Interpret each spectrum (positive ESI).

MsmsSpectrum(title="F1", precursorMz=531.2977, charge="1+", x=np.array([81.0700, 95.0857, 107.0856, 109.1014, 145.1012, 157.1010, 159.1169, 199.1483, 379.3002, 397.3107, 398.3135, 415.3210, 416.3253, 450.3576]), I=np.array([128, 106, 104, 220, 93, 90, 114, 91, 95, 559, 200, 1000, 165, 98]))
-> The ion is C27H47O8S+. Eluted at 258 s.

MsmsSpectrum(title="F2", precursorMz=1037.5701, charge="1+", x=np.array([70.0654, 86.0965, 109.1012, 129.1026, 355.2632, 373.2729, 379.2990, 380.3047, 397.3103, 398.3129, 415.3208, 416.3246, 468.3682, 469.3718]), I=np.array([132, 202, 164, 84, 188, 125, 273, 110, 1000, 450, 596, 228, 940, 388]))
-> By mass alone: 129.1026 C6H13N2O+, 109.1012 C8H13+, 86.0965 C5H12N+, 70.0654 C4H8N+. Possible markers: 86.0965 (leucine or isoleucine immonium). Eluted at 259 s.

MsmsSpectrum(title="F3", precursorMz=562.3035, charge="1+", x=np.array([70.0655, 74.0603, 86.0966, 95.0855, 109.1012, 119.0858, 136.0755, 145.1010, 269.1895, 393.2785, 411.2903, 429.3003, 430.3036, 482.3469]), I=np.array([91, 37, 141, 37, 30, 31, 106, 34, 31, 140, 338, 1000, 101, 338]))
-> Best ion formula, uncertain: C27H48NO9S+. A better scan would help confirm this. Eluted at 259 s.

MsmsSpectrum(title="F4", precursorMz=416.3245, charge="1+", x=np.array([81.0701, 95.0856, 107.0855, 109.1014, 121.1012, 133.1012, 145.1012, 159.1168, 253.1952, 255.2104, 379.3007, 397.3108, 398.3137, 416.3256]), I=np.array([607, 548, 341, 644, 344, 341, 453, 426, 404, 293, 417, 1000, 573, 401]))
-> Losses from the precursor: H2O to 398.3137. By mass alone: 159.1168 C12H15+, 145.1012 C11H13+, 133.1012 C10H13+, 121.1012 C9H13+, 109.1014 C8H13+, 107.0855 C8H11+, 95.0856 C7H11+, 81.0701 C6H9+. Eluted at 259 s.

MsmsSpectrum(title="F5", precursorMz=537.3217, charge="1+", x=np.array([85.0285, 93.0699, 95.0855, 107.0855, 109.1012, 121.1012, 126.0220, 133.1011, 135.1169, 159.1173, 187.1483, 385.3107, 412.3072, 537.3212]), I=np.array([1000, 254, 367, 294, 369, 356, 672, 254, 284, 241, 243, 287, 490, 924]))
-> C25H49N2O8S+; most likely C25H48N2O8S as [M+H]+. No structure assigned. A better scan would help confirm this. Estimated probability 0.85. Eluted at 259 s.
Annotated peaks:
- 85.0285: C4H5O2+
- 93.0699: C7H9+
- 95.0855: C7H11+
- 107.0855: C8H11+
- 109.1012: C8H13+
- 121.1012: C9H13+
- 126.0220: C2H8NO3S+
- 133.1011: C10H13+
- 135.1169: C10H15+
- 159.1173: C12H15+
- 187.1483: C14H19+
- 412.3072: C23H42NO5+
- 537.3212: C25H49N2O8S+ (precursor)
Ranked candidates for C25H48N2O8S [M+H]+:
- C[N+](C)(C)CC(CC(=O)[O-])OC(=O)CCCCCCCCCCCCCCC(=O)NCCS(=O)(=O)O (in silico) 0.17
- not listed 0.83

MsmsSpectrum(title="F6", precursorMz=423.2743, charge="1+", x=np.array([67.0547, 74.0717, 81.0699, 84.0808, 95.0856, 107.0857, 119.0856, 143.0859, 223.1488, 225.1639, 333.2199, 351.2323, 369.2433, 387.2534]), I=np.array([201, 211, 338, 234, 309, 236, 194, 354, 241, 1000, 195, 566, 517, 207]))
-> Losses from the precursor: 2 H2O to 387.2534, 3 H2O to 369.2433. By mass alone: 143.0859 C11H11+, 119.0856 C9H11+, 107.0857 C8H11+, 95.0856 C7H11+, 84.0808 C5H10N+, 81.0699 C6H9+, 74.0717 C2H8N3+, 67.0547 C5H7+. Possible markers: 84.0808 (lysine or pipecolate immonium). Eluted at 260 s.

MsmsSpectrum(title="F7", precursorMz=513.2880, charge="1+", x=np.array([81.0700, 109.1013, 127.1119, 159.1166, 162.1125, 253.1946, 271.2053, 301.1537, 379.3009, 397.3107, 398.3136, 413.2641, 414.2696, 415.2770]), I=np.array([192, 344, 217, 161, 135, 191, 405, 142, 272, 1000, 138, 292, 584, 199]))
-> By mass alone: 159.1166 C12H15+, 127.1119 C8H15O+, 109.1013 C8H13+, 81.0700 C6H9+. Eluted at 260 s.

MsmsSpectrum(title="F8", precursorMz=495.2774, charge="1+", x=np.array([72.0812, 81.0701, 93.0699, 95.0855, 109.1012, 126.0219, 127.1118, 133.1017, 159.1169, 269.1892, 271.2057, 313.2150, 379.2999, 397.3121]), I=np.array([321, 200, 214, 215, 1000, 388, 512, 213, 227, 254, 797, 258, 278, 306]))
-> Tentative formulas, best first: C30H40ClN2O2+ (score 0.11, explains 95%). By mass alone: 159.1169 C12H15+, 133.1017 C10H13+, 109.1012 C8H13+, 95.0855 C7H11+, 93.0699 C7H9+, 81.0701 C6H9+, 72.0812 C4H10N+. Eluted at 261 s.

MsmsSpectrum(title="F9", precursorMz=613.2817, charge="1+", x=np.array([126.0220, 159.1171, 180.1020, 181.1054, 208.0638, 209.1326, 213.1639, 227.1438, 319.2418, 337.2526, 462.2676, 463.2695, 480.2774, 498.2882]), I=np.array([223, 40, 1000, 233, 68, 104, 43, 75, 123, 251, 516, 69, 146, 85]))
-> [M+NH4]+ of C26H45NO10S2; a weak lead is 3-Sulfocholyltaurine, CC(CCC(=O)NCCS(=O)(=O)O)C1CCC2C3C(O)CC4CC(OS(=O)(=O)O)CCC4(C)C3CC(O)C12C or something close to it. Class: Steroids and steroid derivatives. Estimated probability 0.51. Eluted at 261 s.
Annotated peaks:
- 126.0220: C2H8NO3S+
- 159.1171: C12H15+
- 180.1020: C10H14NO2+
- 208.0638: C7H14NO4S+
- 213.1639: C16H21+
- 227.1438: C16H19O+
- 462.2676: C22H40NO9+
Ranked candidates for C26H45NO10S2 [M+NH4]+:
- 3-Sulfocholyltaurine, CC(CCC(=O)NCCS(=O)(=O)O)C1CCC2C3C(O)CC4CC(OS(=O)(=O)O)CCC4(C)C3CC(O)C12C 0.13
- CC(CCC(=O)NCCS(=O)(=O)O)C1CCC2C3C(OS(=O)(=O)O)CC4CC(O)CCC4(C)C3CC(O)C12C 0.06
- CC(CCC(=O)NCCS(=O)(=O)O)C1CCC2C3C(OS(=O)(=O)O)C(O)C4CC(O)CCC4(C)C3CCC12C 0.04
- not listed 0.77

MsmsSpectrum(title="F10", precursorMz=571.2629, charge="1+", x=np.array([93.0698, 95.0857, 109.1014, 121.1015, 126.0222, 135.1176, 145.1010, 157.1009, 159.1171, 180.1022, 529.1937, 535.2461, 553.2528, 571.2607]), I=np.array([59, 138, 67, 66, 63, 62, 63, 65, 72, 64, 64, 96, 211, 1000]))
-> Tentative formulas, best first: C30H39N2O9+ (score 0.19, explains 91%). Losses from the precursor: H2O to 553.2528. By mass alone: 159.1171 C12H15+, 157.1009 C12H13+, 145.1010 C11H13+, 135.1176 C10H15+, 121.1015 C9H13+, 109.1014 C8H13+, 95.0857 C7H11+, 93.0698 C7H9+. Eluted at 262 s.

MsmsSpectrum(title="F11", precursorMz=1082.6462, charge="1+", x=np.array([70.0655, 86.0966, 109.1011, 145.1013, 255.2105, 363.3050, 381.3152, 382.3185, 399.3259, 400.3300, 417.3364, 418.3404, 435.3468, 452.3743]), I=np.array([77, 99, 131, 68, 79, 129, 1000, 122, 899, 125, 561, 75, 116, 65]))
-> [2M+NH4]+ of C27H48O8S; a weak lead is 5b-Cyprinol sulfate, CC(CCCC(CO)COS(=O)(=O)O)C1CCC2C3C(O)CC4CC(O)CCC4(C)C3CC(O)C12C or something close to it. This ion alone may not settle the call. Estimated probability 0.63. Eluted at 264 s.
Annotated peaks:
- 70.0655: C4H8N+
- 86.0966: C5H12N+
- 109.1011: C8H13+
- 145.1013: C11H13+
- 255.2105: C19H27+
- 363.3050: C27H39+
- 381.3152: C27H41O+
- 399.3259: C27H43O2+
- 417.3364: C27H45O3+
- 435.3468: C27H47O4+
- 452.3743: C27H50NO4+

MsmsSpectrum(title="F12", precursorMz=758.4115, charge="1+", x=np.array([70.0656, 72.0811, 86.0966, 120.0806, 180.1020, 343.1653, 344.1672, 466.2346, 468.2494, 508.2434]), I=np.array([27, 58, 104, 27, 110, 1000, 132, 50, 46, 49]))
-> By mass alone: 86.0966 C5H12N+, 72.0811 C4H10N+. Eluted at 264 s.

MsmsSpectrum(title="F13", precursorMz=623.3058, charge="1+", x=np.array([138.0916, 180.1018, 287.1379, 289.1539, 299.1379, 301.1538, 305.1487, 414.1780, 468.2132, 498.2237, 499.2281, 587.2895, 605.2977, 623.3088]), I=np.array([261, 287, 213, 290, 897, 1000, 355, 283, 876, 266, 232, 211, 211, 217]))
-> C33H43N4O8+; most likely C33H42N4O8 as [M+H]+. No structure assigned. Class: Tetrapyrroles and derivatives. Estimated probability 0.89. Eluted at 265 s.
Annotated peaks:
- 138.0916: C8H12NO+
- 180.1018: C10H14NO2+
- 287.1379: C16H19N2O3+
- 289.1539: C16H21N2O3+
- 299.1379: C17H19N2O3+
- 301.1538: C17H21N2O3+
- 305.1487: C16H21N2O4+
- 414.1780: C22H26N2O6+•
- 468.2132: C25H30N3O6+
- 498.2237: C26H32N3O7+
- 587.2895: C33H39N4O6+
- 605.2977: C33H41N4O7+
- 623.3088: C33H43N4O8+ (precursor)

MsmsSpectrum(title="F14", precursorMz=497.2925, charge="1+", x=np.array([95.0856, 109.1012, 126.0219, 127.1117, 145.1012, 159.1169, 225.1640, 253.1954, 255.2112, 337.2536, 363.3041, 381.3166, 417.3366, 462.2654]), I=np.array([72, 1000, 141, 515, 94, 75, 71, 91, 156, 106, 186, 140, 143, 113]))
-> Best ion formula, uncertain: C27H45O6S+. Class: Steroids and steroid derivatives. Estimated probability 0.81. Eluted at 265 s.
Annotated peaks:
- 95.0856: C7H11+
- 109.1012: C8H13+
- 127.1117: C8H15O+
- 145.1012: C11H13+
- 159.1169: C12H15+
- 225.1640: C17H21+
- 253.1954: C19H25+
- 255.2112: C19H27+
- 337.2536: C24H33O+
- 381.3166: C24H45OS+
- 417.3366: C27H45O3+

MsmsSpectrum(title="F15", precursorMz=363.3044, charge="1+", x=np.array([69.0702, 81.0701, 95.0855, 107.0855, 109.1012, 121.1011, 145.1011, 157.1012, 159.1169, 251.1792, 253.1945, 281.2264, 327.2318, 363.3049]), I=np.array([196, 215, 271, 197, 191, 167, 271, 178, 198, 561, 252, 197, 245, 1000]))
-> By mass alone: 159.1169 C12H15+, 157.1012 C12H13+, 145.1011 C11H13+, 121.1011 C9H13+, 109.1012 C8H13+, 107.0855 C8H11+, 95.0855 C7H11+, 81.0701 C6H9+, 69.0702 C5H9+. Eluted at 266 s.

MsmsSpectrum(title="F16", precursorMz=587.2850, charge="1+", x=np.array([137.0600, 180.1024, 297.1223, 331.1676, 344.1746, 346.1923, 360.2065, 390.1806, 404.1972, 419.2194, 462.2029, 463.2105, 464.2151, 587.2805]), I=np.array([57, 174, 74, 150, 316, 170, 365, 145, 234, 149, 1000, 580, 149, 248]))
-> C33H39N4O6+; most likely C33H38N4O6 as [M+H]+. No structure assigned. Class: Tetrapyrroles and derivatives. Estimated probability 0.88. Eluted at 267 s.
Annotated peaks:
- 137.0600: C8H9O2+
- 180.1024: C10H14NO2+
- 297.1223: C17H17N2O3+
- 344.1746: C22H22N3O+
- 346.1923: C22H24N3O+
- 360.2065: C23H26N3O+
- 390.1806: C23H24N3O3+
- 404.1972: C24H26N3O3+
- 419.2194: C22H31N2O6+
- 462.2029: C26H28N3O5+
- 463.2105: C28H31O6+
- 587.2805: C33H39N4O6+ (precursor)
Ranked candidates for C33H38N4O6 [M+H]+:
- C=CC1=C(C)C(=O)NC1=CC1=NC(=Cc2[nH]c(CC3NC(=O)C(CC)=C3C)c(C)c2CCC(=O)O)C(CCC(=O)O)=C1C (in silico) 0.12
- not listed 0.88

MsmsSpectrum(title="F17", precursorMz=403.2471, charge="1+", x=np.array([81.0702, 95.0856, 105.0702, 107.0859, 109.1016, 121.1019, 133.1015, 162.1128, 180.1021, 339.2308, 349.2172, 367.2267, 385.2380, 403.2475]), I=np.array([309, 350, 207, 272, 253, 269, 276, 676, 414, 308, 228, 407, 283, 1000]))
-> Best ion formula, uncertain: C24H35O5+. A better scan would help confirm this. Estimated probability 0.73. Eluted at 267 s.
Annotated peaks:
- 81.0702: C6H9+
- 95.0856: C7H11+
- 105.0702: C8H9+
- 107.0859: C8H11+
- 109.1016: C8H13+
- 121.1019: C9H13+
- 133.1015: C10H13+
- 339.2308: C23H31O2+
- 349.2172: C24H29O2+
- 367.2267: C24H31O3+
- 385.2380: C24H33O4+
- 403.2475: C24H35O5+ (precursor)
Ranked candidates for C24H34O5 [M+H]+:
- Bufogenin B, CC12CCC(O)CC1CCC1C2CCC2(C)C(c3ccc(=O)oc3)C(O)CC12O 0.06
- Telocinobufagin, CC12CCC(O)CC1(O)CCC1C2CCC2(C)C(c3ccc(=O)oc3)CCC12O 0.05
- not listed 0.89

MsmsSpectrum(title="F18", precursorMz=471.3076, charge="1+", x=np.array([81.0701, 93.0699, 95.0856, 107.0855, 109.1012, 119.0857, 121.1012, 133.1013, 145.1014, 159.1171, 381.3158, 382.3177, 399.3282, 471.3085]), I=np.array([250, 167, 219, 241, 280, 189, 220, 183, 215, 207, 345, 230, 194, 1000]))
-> Best ion formula, uncertain: C29H43O5+. A better scan would help confirm this. Estimated probability 0.62. Eluted at 268 s.
Annotated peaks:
- 81.0701: C6H9+
- 93.0699: C7H9+
- 95.0856: C7H11+
- 107.0855: C8H11+
- 109.1012: C8H13+
- 119.0857: C9H11+
- 121.1012: C9H13+
- 133.1013: C10H13+
- 145.1014: C11H13+
- 159.1171: C12H15+
- 381.3158: C27H41O+
- 399.3282: C27H43O2+
- 471.3085: C29H43O5+ (precursor)

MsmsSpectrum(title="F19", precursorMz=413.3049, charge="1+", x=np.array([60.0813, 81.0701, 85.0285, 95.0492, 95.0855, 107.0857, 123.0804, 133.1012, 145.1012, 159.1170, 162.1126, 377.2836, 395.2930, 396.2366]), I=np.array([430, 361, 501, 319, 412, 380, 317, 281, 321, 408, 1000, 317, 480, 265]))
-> Best ion formula, uncertain: C27H41O3+. Estimated probability 0.82. Eluted at 268 s.
Annotated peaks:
- 81.0701: C6H9+
- 85.0285: C4H5O2+
- 95.0492: C6H7O+
- 95.0855: C7H11+
- 107.0857: C8H11+
- 123.0804: C8H11O+
- 133.1012: C10H13+
- 145.1012: C11H13+
- 159.1170: C12H15+
- 377.2836: C27H37O+
- 395.2930: C27H39O2+

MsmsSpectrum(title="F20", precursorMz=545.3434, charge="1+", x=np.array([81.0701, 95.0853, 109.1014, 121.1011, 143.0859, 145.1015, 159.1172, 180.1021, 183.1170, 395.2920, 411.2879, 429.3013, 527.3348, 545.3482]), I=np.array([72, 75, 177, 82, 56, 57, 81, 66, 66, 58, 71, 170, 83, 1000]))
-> Tentative formulas, best first: C27H49N2O9+ (score 0.73, explains 92%); C28H53N2O4S2+ (score 0.11, explains 100%). Top candidate: [M+H]+ of C27H48N2O9. Under C27H49N2O9+: main product ions: 527.3348 C27H47N2O8+, 411.2879 C22H39N2O5+, 395.2920 C22H39N2O4+, 183.1170 C14H15+, 180.1021 C10H14NO2+, 159.1172 C12H15+, 145.1015 C11H13+, 143.0859 C11H11+, 121.1011 C9H13+, 109.1014 C8H13+, 95.0853 C7H11+, 81.0701 C6H9+. Losses from the precursor: H2O to 527.3348. Eluted at 269 s.

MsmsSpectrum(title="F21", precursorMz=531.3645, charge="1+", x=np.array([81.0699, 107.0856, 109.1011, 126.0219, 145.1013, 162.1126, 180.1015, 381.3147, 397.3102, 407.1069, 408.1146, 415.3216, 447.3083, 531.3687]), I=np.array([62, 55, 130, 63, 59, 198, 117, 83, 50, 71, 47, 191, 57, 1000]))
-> By mass alone: 145.1013 C11H13+, 109.1011 C8H13+, 107.0856 C8H11+, 81.0699 C6H9+. Eluted at 269 s.

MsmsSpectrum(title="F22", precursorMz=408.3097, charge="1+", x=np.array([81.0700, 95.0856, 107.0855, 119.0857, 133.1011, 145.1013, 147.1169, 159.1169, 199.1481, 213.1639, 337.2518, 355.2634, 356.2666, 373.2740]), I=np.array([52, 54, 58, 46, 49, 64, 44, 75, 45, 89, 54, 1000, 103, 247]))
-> [M+NH4]+ of C24H38O4; a weak lead is 7alpha-hydroxy-3-oxo-5beta-cholan-24-oate, CC(CCC(=O)O)C1CCC2C3C(O)CC4CC(=O)CCC4(C)C3CCC12C or something close to it. Class: Steroids and steroid derivatives. Estimated probability 0.69. Eluted at 270 s.
Annotated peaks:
- 81.0700: C6H9+
- 95.0856: C7H11+
- 107.0855: C8H11+
- 119.0857: C9H11+
- 133.1011: C10H13+
- 145.1013: C11H13+
- 147.1169: C11H15+
- 159.1169: C12H15+
- 199.1481: C15H19+
- 213.1639: C16H21+
- 337.2518: C24H33O+
- 355.2634: C24H35O2+
- 373.2740: C24H37O3+
Ranked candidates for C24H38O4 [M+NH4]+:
- Apocholic acid, CC(CCC(=O)O)C1CCC2=C3CCC4CC(O)CCC4(C)C3CC(O)C21C 0.30
- 7alpha-hydroxy-3-oxo-5beta-cholan-24-oate, CC(CCC(=O)O)C1CCC2C3C(O)CC4CC(=O)CCC4(C)C3CCC12C 0.12
- not listed 0.58

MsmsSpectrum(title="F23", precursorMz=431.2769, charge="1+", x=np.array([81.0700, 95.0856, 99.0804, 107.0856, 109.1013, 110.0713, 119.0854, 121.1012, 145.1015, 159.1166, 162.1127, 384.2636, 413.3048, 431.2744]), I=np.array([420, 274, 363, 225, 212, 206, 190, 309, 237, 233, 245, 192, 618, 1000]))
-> The ion is C24H40NaO5+. Estimated probability 0.96. Eluted at 271 s.
Annotated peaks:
- 81.0700: C6H9+
- 95.0856: C7H11+
- 99.0804: C6H11O+
- 107.0856: C8H11+
- 109.1013: C8H13+
- 119.0854: C9H11+
- 121.1012: C9H13+
- 145.1015: C11H13+
- 159.1166: C12H15+
- 384.2636: C23H37NaO3+•
- 431.2744: C24H40NaO5+ (precursor)

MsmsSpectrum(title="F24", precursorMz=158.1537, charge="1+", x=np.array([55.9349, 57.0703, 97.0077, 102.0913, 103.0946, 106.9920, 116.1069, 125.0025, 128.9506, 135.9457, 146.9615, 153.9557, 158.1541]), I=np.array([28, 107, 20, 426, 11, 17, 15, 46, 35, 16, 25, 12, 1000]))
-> C9H20NO+; most likely C9H19NO as [M+H]+. No structure assigned. Estimated probability 0.88. Eluted at 272 s.
Annotated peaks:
- 57.0703: C4H9+
- 102.0913: C5H12NO+
- 158.1541: C9H20NO+ (precursor)
Ranked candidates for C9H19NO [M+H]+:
- 3-methyl-N-(2-methylpropyl)butanamide, CC(C)CNC(=O)CC(C)C 0.06
- N-(2-methylpropyl)pentanamide, CCCCC(=O)NCC(C)C 0.06
- N,N-dibutylformamide, CCCCN(C=O)CCCC 0.05
- not listed 0.83

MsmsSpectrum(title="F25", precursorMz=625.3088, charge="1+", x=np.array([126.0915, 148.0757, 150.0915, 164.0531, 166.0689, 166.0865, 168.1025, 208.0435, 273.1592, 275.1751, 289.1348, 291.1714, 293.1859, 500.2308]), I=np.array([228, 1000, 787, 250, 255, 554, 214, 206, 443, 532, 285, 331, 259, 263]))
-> C33H45N4O6S+; most likely C33H44N4O6S as [M+H]+. No structure assigned. Class: Tetrapyrroles and derivatives. Estimated probability 0.76. Eluted at 273 s.
Annotated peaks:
- 126.0915: C7H12NO+
- 148.0757: C9H10NO+
- 150.0915: C9H12NO+
- 164.0531: C9H10NS+
- 166.0689: C9H12NS+
- 166.0865: C9H12NO2+
- 168.1025: C9H14NO2+
- 208.0435: C10H10NO2S+
- 273.1592: C16H21N2O2+
- 275.1751: C16H23N2O2+
- 289.1348: C19H17N2O+
- 291.1714: C16H23N2O3+
- 293.1859: C16H25N2O3+
- 500.2308: C30H32N2O5+•

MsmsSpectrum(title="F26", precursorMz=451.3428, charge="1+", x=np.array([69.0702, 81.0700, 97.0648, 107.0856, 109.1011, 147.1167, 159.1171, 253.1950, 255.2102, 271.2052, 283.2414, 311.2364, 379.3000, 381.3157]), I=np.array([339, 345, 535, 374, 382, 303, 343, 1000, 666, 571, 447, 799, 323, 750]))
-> C27H47O5+; most likely C27H46O5 as [M+H]+. No structure assigned. Class: Steroids and steroid derivatives. Estimated probability 0.77. Eluted at 274 s.
Annotated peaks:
- 69.0702: C5H9+
- 81.0700: C6H9+
- 97.0648: C6H9O+
- 107.0856: C8H11+
- 109.1011: C8H13+
- 147.1167: C11H15+
- 159.1171: C12H15+
- 379.3000: C27H39O+

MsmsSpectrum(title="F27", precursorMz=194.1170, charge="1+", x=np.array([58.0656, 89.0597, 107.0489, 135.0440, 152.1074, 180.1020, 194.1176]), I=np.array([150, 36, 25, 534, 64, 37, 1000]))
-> [M]+ of C11H16NO2; best candidate, uncertain: (4-carboxyphenyl)methyl-trimethylazanium, C[N+](C)(C)Cc1ccc(C(=O)O)cc1. Estimated probability 0.56. Eluted at 275 s.
Annotated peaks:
- 58.0656: C3H8N+
- 107.0489: C7H7O+
- 135.0440: C8H7O2+
- 152.1074: C9H14NO+
- 180.1020: C10H14NO2+
- 194.1176: C11H16NO2+ (precursor)
Ranked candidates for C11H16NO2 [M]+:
- (4-carboxyphenyl)methyl-trimethylazanium, C[N+](C)(C)Cc1ccc(C(=O)O)cc1 0.56
- (3-carboxyphenyl)methyl-trimethylazanium, C[N+](C)(C)Cc1cccc(C(=O)O)c1 0.06
- not listed 0.38

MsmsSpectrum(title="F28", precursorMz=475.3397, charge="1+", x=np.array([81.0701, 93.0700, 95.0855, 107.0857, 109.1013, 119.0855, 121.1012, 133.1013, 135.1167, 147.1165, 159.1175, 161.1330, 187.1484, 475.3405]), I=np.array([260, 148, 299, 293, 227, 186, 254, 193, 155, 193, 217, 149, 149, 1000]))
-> Best ion formula, uncertain: C29H47O5+. Estimated probability 0.76. Eluted at 276 s.
Annotated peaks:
- 81.0701: C6H9+
- 93.0700: C7H9+
- 95.0855: C7H11+
- 107.0857: C8H11+
- 109.1013: C8H13+
- 119.0855: C9H11+
- 121.1012: C9H13+
- 133.1013: C10H13+
- 135.1167: C10H15+
- 147.1165: C11H15+
- 159.1175: C12H15+
- 161.1330: C12H17+
- 187.1484: C14H19+
- 475.3405: C29H47O5+ (precursor)

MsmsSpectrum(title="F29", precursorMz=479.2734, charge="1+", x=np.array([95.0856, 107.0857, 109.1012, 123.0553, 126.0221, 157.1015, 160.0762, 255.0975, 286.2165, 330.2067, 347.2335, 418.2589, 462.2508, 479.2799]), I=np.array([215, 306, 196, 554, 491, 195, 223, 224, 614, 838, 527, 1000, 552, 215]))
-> Best ion formula, uncertain: C25H39N2O7+. Estimated probability 0.74. Eluted at 279 s.
Annotated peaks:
- 95.0856: C7H11+
- 107.0857: C8H11+
- 109.1012: C8H13+
- 123.0553: C6H7N2O+
- 157.1015: C12H13+
- 160.0762: C10H10NO+
- 255.0975: C11H15N2O5+
- 286.2165: C19H28NO+
- 330.2067: C20H28NO3+
- 347.2335: C20H31N2O3+
- 418.2589: C24H36NO5+
- 462.2508: C25H36NO7+
- 479.2799: C25H39N2O7+ (precursor)
